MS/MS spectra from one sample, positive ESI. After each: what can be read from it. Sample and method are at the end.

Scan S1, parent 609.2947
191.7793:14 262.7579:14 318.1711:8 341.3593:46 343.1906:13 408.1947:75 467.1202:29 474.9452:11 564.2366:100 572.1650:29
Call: Ion formula probably C37H41N2O6+. Confidence 0.68. RT = 8.1 min.
Peak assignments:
  564.2366 C35H34NO6+ (loss of C2H7N)
  408.1947 C28H26NO2+
  343.1906 C21H27O4+

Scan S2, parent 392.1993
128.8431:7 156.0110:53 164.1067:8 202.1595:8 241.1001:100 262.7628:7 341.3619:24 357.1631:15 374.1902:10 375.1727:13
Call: [M+H]+ of C20H29N3O3S; a weak lead is CC(C)CN(CC(O)C(N)Cc1ccccc1)S(=O)(=O)c1ccc(N)cc1 or something close to it. Confidence 0.52. RT = 8.3 min.
Peak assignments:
  375.1727 C20H27N2O3S+ (loss of NH3)
  357.1631 C20H25N2O2S+ (loss of H2O + NH3)
  241.1001 C11H17N2O2S+
  202.1595 C14H20N+
  164.1067 C10H14NO+
  156.0110 C6H6NO2S+
Chance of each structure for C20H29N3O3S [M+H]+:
  CC(C)CN(CC(O)C(N)Cc1ccccc1)S(=O)(=O)c1ccc(N)cc1: 0.40
  something else: 0.60

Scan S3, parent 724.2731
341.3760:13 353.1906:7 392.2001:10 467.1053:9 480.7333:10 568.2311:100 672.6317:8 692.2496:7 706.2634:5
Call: Formula: undetermined. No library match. RT = 8.0 min

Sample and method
Source: Homo sapiens
Instrument: LTQ Orbitrap
Study design: Postprandial urine metabolomics in a randomized, single-blinded, two-arm trial of bilberry (Vaccinium myrtillus) and blueberry (Vaccinium corymbosum) supplements. Urine was collected at baseline and several times after intake to follow metabolite kinetics. The data were used to test feature-based molecular networking with nutrition-specific spectral libraries.
Sample metadata: material: urine; method: positive ionization, DDA, LTQ Orbitrap; treatment: blueberry (Vaccinium corymbosum) supplement; time: 120 min
Dataset: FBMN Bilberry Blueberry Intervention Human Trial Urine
